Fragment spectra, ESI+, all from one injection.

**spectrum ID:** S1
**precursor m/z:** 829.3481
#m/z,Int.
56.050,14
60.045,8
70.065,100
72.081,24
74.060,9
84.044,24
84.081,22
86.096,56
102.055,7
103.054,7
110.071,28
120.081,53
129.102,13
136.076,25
Low-mass fragments fit 136.076 C8H10NO+, 129.102 C6H13N2O+, 120.081 C8H10N+, 110.071 C5H8N3+, 103.054 C8H7+, 102.055 C4H8NO2+, 86.096 C5H12N+, 84.081 C5H10N+, 84.044 C4H6NO+, 74.060 C3H8NO+, 72.081 C4H10N+, 70.065 C4H8N+, 60.045 C2H6NO+, 56.050 C3H6N+. Possible markers: 136.076 (tyrosine immonium), 120.081 (phenylalanine immonium), 110.071 (histidine immonium). Eluted at 5.3 min.

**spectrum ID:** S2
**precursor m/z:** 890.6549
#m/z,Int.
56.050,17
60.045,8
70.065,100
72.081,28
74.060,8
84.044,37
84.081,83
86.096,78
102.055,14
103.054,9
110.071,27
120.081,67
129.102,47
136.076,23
Low-mass fragments fit 136.076 C8H10NO+, 129.102 C6H13N2O+, 120.081 C8H10N+, 110.071 C5H8N3+, 103.054 C8H7+, 102.055 C4H8NO2+, 86.096 C5H12N+, 84.081 C5H10N+, 84.044 C4H6NO+, 74.060 C3H8NO+, 72.081 C4H10N+, 70.065 C4H8N+, 60.045 C2H6NO+, 56.050 C3H6N+. Possible markers: 136.076 (tyrosine immonium), 120.081 (phenylalanine immonium), 110.071 (histidine immonium). Eluted at 5.3 min.

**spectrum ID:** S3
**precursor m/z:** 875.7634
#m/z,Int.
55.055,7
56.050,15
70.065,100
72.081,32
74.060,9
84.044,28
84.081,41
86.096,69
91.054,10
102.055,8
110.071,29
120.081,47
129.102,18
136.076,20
Low-mass fragments fit 136.076 C8H10NO+, 129.102 C6H13N2O+, 120.081 C8H10N+, 110.071 C5H8N3+, 102.055 C4H8NO2+, 91.054 C7H7+, 86.096 C5H12N+, 84.081 C5H10N+, 84.044 C4H6NO+, 74.060 C3H8NO+, 72.081 C4H10N+, 70.065 C4H8N+, 56.050 C3H6N+, 55.055 C4H7+. Possible markers: 136.076 (tyrosine immonium), 120.081 (phenylalanine immonium), 110.071 (histidine immonium). Eluted at 5.3 min.

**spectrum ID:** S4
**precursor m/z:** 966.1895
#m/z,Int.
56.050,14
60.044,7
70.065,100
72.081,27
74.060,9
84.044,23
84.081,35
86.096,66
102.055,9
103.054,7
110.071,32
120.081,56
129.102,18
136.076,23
Low-mass fragments fit 136.076 C8H10NO+, 129.102 C6H13N2O+, 120.081 C8H10N+, 110.071 C5H8N3+, 103.054 C8H7+, 102.055 C4H8NO2+, 86.096 C5H12N+, 84.081 C5H10N+, 84.044 C4H6NO+, 74.060 C3H8NO+, 72.081 C4H10N+, 70.065 C4H8N+, 60.044 C2H6NO+, 56.050 C3H6N+. Possible markers: 136.076 (tyrosine immonium), 120.081 (phenylalanine immonium), 110.071 (histidine immonium). Eluted at 5.3 min.

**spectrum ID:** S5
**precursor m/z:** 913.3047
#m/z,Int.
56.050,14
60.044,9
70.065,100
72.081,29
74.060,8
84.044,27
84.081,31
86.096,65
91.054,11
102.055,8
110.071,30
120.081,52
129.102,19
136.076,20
Low-mass fragments fit 136.076 C8H10NO+, 129.102 C6H13N2O+, 120.081 C8H10N+, 110.071 C5H8N3+, 102.055 C4H8NO2+, 91.054 C7H7+, 86.096 C5H12N+, 84.081 C5H10N+, 84.044 C4H6NO+, 74.060 C3H8NO+, 72.081 C4H10N+, 70.065 C4H8N+, 60.044 C2H6NO+, 56.050 C3H6N+. Possible markers: 136.076 (tyrosine immonium), 120.081 (phenylalanine immonium), 110.071 (histidine immonium). Eluted at 5.3 min.

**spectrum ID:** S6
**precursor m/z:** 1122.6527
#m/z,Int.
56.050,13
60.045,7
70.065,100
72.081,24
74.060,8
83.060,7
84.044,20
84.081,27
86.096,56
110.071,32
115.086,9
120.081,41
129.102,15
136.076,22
Low-mass fragments fit 136.076 C8H10NO+, 129.102 C6H13N2O+, 120.081 C8H10N+, 115.086 C5H11N2O+, 110.071 C5H8N3+, 86.096 C5H12N+, 84.081 C5H10N+, 84.044 C4H6NO+, 83.060 C4H7N2+, 74.060 C3H8NO+, 72.081 C4H10N+, 70.065 C4H8N+, 60.045 C2H6NO+, 56.050 C3H6N+. Possible markers: 136.076 (tyrosine immonium), 120.081 (phenylalanine immonium), 110.071 (histidine immonium). Eluted at 5.3 min.

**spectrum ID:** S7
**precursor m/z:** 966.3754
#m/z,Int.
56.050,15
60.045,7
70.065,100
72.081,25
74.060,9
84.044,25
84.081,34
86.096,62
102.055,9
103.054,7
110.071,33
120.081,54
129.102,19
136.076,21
Low-mass fragments fit 136.076 C8H10NO+, 129.102 C6H13N2O+, 120.081 C8H10N+, 110.071 C5H8N3+, 103.054 C8H7+, 102.055 C4H8NO2+, 86.096 C5H12N+, 84.081 C5H10N+, 84.044 C4H6NO+, 74.060 C3H8NO+, 72.081 C4H10N+, 70.065 C4H8N+, 60.045 C2H6NO+, 56.050 C3H6N+. Possible markers: 136.076 (tyrosine immonium), 120.081 (phenylalanine immonium), 110.071 (histidine immonium). Eluted at 5.3 min.

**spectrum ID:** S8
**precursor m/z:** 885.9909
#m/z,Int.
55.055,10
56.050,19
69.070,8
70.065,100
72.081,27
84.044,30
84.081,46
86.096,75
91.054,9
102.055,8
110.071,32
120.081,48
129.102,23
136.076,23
Low-mass fragments fit 136.076 C8H10NO+, 129.102 C6H13N2O+, 120.081 C8H10N+, 110.071 C5H8N3+, 102.055 C4H8NO2+, 91.054 C7H7+, 86.096 C5H12N+, 84.081 C5H10N+, 84.044 C4H6NO+, 72.081 C4H10N+, 70.065 C4H8N+, 69.070 C5H9+, 56.050 C3H6N+, 55.055 C4H7+. Possible markers: 136.076 (tyrosine immonium), 120.081 (phenylalanine immonium), 110.071 (histidine immonium). Eluted at 5.3 min.

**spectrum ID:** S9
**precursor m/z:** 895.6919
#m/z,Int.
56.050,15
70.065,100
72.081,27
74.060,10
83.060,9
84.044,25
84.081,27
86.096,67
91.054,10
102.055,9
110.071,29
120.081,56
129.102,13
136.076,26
Low-mass fragments fit 136.076 C8H10NO+, 129.102 C6H13N2O+, 120.081 C8H10N+, 110.071 C5H8N3+, 102.055 C4H8NO2+, 91.054 C7H7+, 86.096 C5H12N+, 84.081 C5H10N+, 84.044 C4H6NO+, 83.060 C4H7N2+, 74.060 C3H8NO+, 72.081 C4H10N+, 70.065 C4H8N+, 56.050 C3H6N+. Possible markers: 136.076 (tyrosine immonium), 120.081 (phenylalanine immonium), 110.071 (histidine immonium). Eluted at 5.3 min.

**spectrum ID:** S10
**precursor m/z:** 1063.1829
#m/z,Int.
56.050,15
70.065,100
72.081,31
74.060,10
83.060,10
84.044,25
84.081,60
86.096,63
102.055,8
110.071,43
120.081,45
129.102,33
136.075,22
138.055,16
Low-mass fragments fit 138.055 C7H8NO2+, 136.075 C8H10NO+, 129.102 C6H13N2O+, 120.081 C8H10N+, 110.071 C5H8N3+, 102.055 C4H8NO2+, 86.096 C5H12N+, 84.081 C5H10N+, 84.044 C4H6NO+, 83.060 C4H7N2+, 74.060 C3H8NO+, 72.081 C4H10N+, 70.065 C4H8N+, 56.050 C3H6N+. Possible markers: 136.075 (tyrosine immonium), 120.081 (phenylalanine immonium), 110.071 (histidine immonium). Eluted at 5.3 min.

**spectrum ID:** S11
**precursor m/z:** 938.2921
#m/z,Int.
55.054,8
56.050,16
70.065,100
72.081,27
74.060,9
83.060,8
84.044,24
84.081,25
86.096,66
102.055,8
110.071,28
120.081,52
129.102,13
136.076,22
Low-mass fragments fit 136.076 C8H10NO+, 129.102 C6H13N2O+, 120.081 C8H10N+, 110.071 C5H8N3+, 102.055 C4H8NO2+, 86.096 C5H12N+, 84.081 C5H10N+, 84.044 C4H6NO+, 83.060 C4H7N2+, 74.060 C3H8NO+, 72.081 C4H10N+, 70.065 C4H8N+, 56.050 C3H6N+, 55.054 C4H7+. Possible markers: 136.076 (tyrosine immonium), 120.081 (phenylalanine immonium), 110.071 (histidine immonium). Eluted at 5.3 min.

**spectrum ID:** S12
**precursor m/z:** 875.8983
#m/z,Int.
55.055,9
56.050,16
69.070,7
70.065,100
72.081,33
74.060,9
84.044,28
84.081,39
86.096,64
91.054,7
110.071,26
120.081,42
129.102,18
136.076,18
Low-mass fragments fit 136.076 C8H10NO+, 129.102 C6H13N2O+, 120.081 C8H10N+, 110.071 C5H8N3+, 91.054 C7H7+, 86.096 C5H12N+, 84.081 C5H10N+, 84.044 C4H6NO+, 74.060 C3H8NO+, 72.081 C4H10N+, 70.065 C4H8N+, 69.070 C5H9+, 56.050 C3H6N+, 55.055 C4H7+. Possible markers: 136.076 (tyrosine immonium), 120.081 (phenylalanine immonium), 110.071 (histidine immonium). Eluted at 5.3 min.

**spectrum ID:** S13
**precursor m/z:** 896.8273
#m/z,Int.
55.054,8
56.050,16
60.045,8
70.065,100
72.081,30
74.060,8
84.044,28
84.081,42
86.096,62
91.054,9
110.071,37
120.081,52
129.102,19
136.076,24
Low-mass fragments fit 136.076 C8H10NO+, 129.102 C6H13N2O+, 120.081 C8H10N+, 110.071 C5H8N3+, 91.054 C7H7+, 86.096 C5H12N+, 84.081 C5H10N+, 84.044 C4H6NO+, 74.060 C3H8NO+, 72.081 C4H10N+, 70.065 C4H8N+, 60.045 C2H6NO+, 56.050 C3H6N+, 55.054 C4H7+. Possible markers: 136.076 (tyrosine immonium), 120.081 (phenylalanine immonium), 110.071 (histidine immonium). Eluted at 5.3 min.

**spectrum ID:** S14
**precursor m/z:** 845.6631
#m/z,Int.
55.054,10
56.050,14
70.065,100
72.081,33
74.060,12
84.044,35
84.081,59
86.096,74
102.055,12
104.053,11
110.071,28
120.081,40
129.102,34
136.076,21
Low-mass fragments fit 136.076 C8H10NO+, 129.102 C6H13N2O+, 120.081 C8H10N+, 110.071 C5H8N3+, 102.055 C4H8NO2+, 86.096 C5H12N+, 84.081 C5H10N+, 84.044 C4H6NO+, 74.060 C3H8NO+, 72.081 C4H10N+, 70.065 C4H8N+, 56.050 C3H6N+, 55.054 C4H7+. Possible markers: 136.076 (tyrosine immonium), 120.081 (phenylalanine immonium), 110.071 (histidine immonium). Eluted at 5.3 min.

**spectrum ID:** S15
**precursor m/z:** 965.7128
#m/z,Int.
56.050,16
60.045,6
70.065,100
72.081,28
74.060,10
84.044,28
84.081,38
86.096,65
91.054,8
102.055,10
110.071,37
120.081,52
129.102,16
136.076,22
Low-mass fragments fit 136.076 C8H10NO+, 129.102 C6H13N2O+, 120.081 C8H10N+, 110.071 C5H8N3+, 102.055 C4H8NO2+, 91.054 C7H7+, 86.096 C5H12N+, 84.081 C5H10N+, 84.044 C4H6NO+, 74.060 C3H8NO+, 72.081 C4H10N+, 70.065 C4H8N+, 60.045 C2H6NO+, 56.050 C3H6N+. Possible markers: 136.076 (tyrosine immonium), 120.081 (phenylalanine immonium), 110.071 (histidine immonium). Eluted at 5.3 min.

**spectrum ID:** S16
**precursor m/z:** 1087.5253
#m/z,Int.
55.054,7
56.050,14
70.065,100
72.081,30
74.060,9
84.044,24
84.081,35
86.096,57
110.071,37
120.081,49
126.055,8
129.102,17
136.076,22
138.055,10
Low-mass fragments fit 138.055 C7H8NO2+, 136.076 C8H10NO+, 129.102 C6H13N2O+, 126.055 C6H8NO2+, 120.081 C8H10N+, 110.071 C5H8N3+, 86.096 C5H12N+, 84.081 C5H10N+, 84.044 C4H6NO+, 74.060 C3H8NO+, 72.081 C4H10N+, 70.065 C4H8N+, 56.050 C3H6N+, 55.054 C4H7+. Possible markers: 136.076 (tyrosine immonium), 120.081 (phenylalanine immonium), 110.071 (histidine immonium). Eluted at 5.3 min.

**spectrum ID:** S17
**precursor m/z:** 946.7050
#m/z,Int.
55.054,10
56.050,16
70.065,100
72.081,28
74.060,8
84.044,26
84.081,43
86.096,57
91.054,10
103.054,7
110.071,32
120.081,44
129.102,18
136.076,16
Low-mass fragments fit 136.076 C8H10NO+, 129.102 C6H13N2O+, 120.081 C8H10N+, 110.071 C5H8N3+, 103.054 C8H7+, 91.054 C7H7+, 86.096 C5H12N+, 84.081 C5H10N+, 84.044 C4H6NO+, 74.060 C3H8NO+, 72.081 C4H10N+, 70.065 C4H8N+, 56.050 C3H6N+, 55.054 C4H7+. Possible markers: 136.076 (tyrosine immonium), 120.081 (phenylalanine immonium), 110.071 (histidine immonium). Eluted at 5.3 min.

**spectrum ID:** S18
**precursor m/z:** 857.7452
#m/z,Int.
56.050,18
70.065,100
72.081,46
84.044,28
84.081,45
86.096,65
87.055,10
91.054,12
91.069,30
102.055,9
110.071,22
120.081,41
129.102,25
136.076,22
Low-mass fragments fit 136.076 C8H10NO+, 129.102 C6H13N2O+, 120.081 C8H10N+, 110.071 C5H8N3+, 102.055 C4H8NO2+, 91.054 C7H7+, 87.055 C3H7N2O+, 86.096 C5H12N+, 84.081 C5H10N+, 84.044 C4H6NO+, 72.081 C4H10N+, 70.065 C4H8N+, 56.050 C3H6N+. Possible markers: 136.076 (tyrosine immonium), 120.081 (phenylalanine immonium), 110.071 (histidine immonium). Eluted at 5.4 min.

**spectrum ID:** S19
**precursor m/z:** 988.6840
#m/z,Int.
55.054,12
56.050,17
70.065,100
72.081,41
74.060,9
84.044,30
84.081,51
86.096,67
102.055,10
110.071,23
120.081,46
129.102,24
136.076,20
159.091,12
Low-mass fragments fit 159.091 C10H11N2+, 136.076 C8H10NO+, 129.102 C6H13N2O+, 120.081 C8H10N+, 110.071 C5H8N3+, 102.055 C4H8NO2+, 86.096 C5H12N+, 84.081 C5H10N+, 84.044 C4H6NO+, 74.060 C3H8NO+, 72.081 C4H10N+, 70.065 C4H8N+, 56.050 C3H6N+, 55.054 C4H7+. Possible markers: 136.076 (tyrosine immonium), 120.081 (phenylalanine immonium), 110.071 (histidine immonium). Eluted at 5.4 min.

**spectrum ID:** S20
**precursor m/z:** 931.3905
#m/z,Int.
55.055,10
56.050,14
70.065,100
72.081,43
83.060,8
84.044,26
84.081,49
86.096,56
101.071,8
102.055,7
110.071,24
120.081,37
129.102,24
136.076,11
Low-mass fragments fit 136.076 C8H10NO+, 129.102 C6H13N2O+, 120.081 C8H10N+, 110.071 C5H8N3+, 102.055 C4H8NO2+, 101.071 C4H9N2O+, 86.096 C5H12N+, 84.081 C5H10N+, 84.044 C4H6NO+, 83.060 C4H7N2+, 72.081 C4H10N+, 70.065 C4H8N+, 56.050 C3H6N+, 55.055 C4H7+. Possible markers: 120.081 (phenylalanine immonium), 110.071 (histidine immonium), 86.096 (leucine or isoleucine immonium). Eluted at 5.4 min.

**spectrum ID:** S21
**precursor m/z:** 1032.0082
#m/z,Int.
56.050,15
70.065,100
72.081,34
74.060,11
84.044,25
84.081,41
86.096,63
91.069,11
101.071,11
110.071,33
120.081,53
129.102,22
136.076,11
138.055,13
Low-mass fragments fit 138.055 C7H8NO2+, 136.076 C8H10NO+, 129.102 C6H13N2O+, 120.081 C8H10N+, 110.071 C5H8N3+, 101.071 C4H9N2O+, 86.096 C5H12N+, 84.081 C5H10N+, 84.044 C4H6NO+, 74.060 C3H8NO+, 72.081 C4H10N+, 70.065 C4H8N+, 56.050 C3H6N+. Possible markers: 120.081 (phenylalanine immonium), 110.071 (histidine immonium), 86.096 (leucine or isoleucine immonium). Eluted at 5.4 min.

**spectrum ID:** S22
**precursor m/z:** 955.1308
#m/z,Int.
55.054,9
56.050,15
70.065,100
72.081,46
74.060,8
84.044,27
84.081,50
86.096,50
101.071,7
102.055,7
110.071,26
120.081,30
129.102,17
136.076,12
Low-mass fragments fit 136.076 C8H10NO+, 129.102 C6H13N2O+, 120.081 C8H10N+, 110.071 C5H8N3+, 102.055 C4H8NO2+, 101.071 C4H9N2O+, 86.096 C5H12N+, 84.081 C5H10N+, 84.044 C4H6NO+, 74.060 C3H8NO+, 72.081 C4H10N+, 70.065 C4H8N+, 56.050 C3H6N+, 55.054 C4H7+. Possible markers: 120.081 (phenylalanine immonium), 110.071 (histidine immonium), 86.096 (leucine or isoleucine immonium). Eluted at 5.4 min.

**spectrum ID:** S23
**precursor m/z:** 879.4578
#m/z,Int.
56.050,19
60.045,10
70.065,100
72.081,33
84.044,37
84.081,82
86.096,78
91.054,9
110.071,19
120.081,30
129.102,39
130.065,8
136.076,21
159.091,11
Low-mass fragments fit 159.091 C10H11N2+, 136.076 C8H10NO+, 130.065 C9H8N+, 129.102 C6H13N2O+, 120.081 C8H10N+, 110.071 C5H8N3+, 91.054 C7H7+, 86.096 C5H12N+, 84.081 C5H10N+, 84.044 C4H6NO+, 72.081 C4H10N+, 70.065 C4H8N+, 60.045 C2H6NO+, 56.050 C3H6N+. Possible markers: 136.076 (tyrosine immonium), 120.081 (phenylalanine immonium), 110.071 (histidine immonium). Eluted at 5.5 min.

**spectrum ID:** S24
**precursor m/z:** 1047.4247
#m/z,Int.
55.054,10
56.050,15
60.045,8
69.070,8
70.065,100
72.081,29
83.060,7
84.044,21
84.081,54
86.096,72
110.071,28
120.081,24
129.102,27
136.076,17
Low-mass fragments fit 136.076 C8H10NO+, 129.102 C6H13N2O+, 120.081 C8H10N+, 110.071 C5H8N3+, 86.096 C5H12N+, 84.081 C5H10N+, 84.044 C4H6NO+, 83.060 C4H7N2+, 72.081 C4H10N+, 70.065 C4H8N+, 69.070 C5H9+, 60.045 C2H6NO+, 56.050 C3H6N+, 55.054 C4H7+. Possible markers: 136.076 (tyrosine immonium), 120.081 (phenylalanine immonium), 110.071 (histidine immonium). Eluted at 5.5 min.

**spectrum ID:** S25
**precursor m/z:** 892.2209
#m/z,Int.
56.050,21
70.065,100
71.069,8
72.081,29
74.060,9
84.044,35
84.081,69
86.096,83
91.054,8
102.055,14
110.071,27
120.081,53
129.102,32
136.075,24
Low-mass fragments fit 136.075 C8H10NO+, 129.102 C6H13N2O+, 120.081 C8H10N+, 110.071 C5H8N3+, 102.055 C4H8NO2+, 91.054 C7H7+, 86.096 C5H12N+, 84.081 C5H10N+, 84.044 C4H6NO+, 74.060 C3H8NO+, 72.081 C4H10N+, 70.065 C4H8N+, 56.050 C3H6N+. Possible markers: 136.075 (tyrosine immonium), 120.081 (phenylalanine immonium), 110.071 (histidine immonium). Eluted at 5.5 min.

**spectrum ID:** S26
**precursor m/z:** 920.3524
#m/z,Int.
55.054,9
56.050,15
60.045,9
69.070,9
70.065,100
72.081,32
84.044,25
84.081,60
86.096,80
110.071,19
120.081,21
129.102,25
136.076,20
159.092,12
Low-mass fragments fit 159.092 C10H11N2+, 136.076 C8H10NO+, 129.102 C6H13N2O+, 120.081 C8H10N+, 110.071 C5H8N3+, 86.096 C5H12N+, 84.081 C5H10N+, 84.044 C4H6NO+, 72.081 C4H10N+, 70.065 C4H8N+, 69.070 C5H9+, 60.045 C2H6NO+, 56.050 C3H6N+, 55.054 C4H7+. Possible markers: 136.076 (tyrosine immonium), 120.081 (phenylalanine immonium), 110.071 (histidine immonium). Eluted at 5.5 min.

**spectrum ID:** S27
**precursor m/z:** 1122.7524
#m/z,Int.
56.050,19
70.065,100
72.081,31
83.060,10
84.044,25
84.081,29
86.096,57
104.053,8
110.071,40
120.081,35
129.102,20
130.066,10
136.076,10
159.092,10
Low-mass fragments fit 159.092 C10H11N2+, 136.076 C8H10NO+, 130.066 C9H8N+, 129.102 C6H13N2O+, 120.081 C8H10N+, 110.071 C5H8N3+, 86.096 C5H12N+, 84.081 C5H10N+, 84.044 C4H6NO+, 83.060 C4H7N2+, 72.081 C4H10N+, 70.065 C4H8N+, 56.050 C3H6N+. Possible markers: 120.081 (phenylalanine immonium), 110.071 (histidine immonium), 86.096 (leucine or isoleucine immonium). Eluted at 5.5 min.

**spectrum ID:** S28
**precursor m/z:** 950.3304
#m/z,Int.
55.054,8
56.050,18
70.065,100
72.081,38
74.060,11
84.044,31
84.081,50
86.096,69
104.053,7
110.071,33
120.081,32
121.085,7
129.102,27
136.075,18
Low-mass fragments fit 136.075 C8H10NO+, 129.102 C6H13N2O+, 120.081 C8H10N+, 110.071 C5H8N3+, 86.096 C5H12N+, 84.081 C5H10N+, 84.044 C4H6NO+, 74.060 C3H8NO+, 72.081 C4H10N+, 70.065 C4H8N+, 56.050 C3H6N+, 55.054 C4H7+. Possible markers: 136.075 (tyrosine immonium), 120.081 (phenylalanine immonium), 110.071 (histidine immonium). Eluted at 5.5 min.

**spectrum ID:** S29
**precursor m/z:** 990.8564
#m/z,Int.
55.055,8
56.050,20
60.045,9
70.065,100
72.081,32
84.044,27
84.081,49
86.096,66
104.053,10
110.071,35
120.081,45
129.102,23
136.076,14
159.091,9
Low-mass fragments fit 159.091 C10H11N2+, 136.076 C8H10NO+, 129.102 C6H13N2O+, 120.081 C8H10N+, 110.071 C5H8N3+, 86.096 C5H12N+, 84.081 C5H10N+, 84.044 C4H6NO+, 72.081 C4H10N+, 70.065 C4H8N+, 60.045 C2H6NO+, 56.050 C3H6N+, 55.055 C4H7+. Possible markers: 120.081 (phenylalanine immonium), 110.071 (histidine immonium), 86.096 (leucine or isoleucine immonium). Eluted at 5.5 min.

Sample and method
Organism: Mus musculus
Mass spectrometer: Q Exactive
Material: kidney
Genotype: Baat knockout
Extract: 70% methanol
Dataset: BAAT knockout mouse metabolome
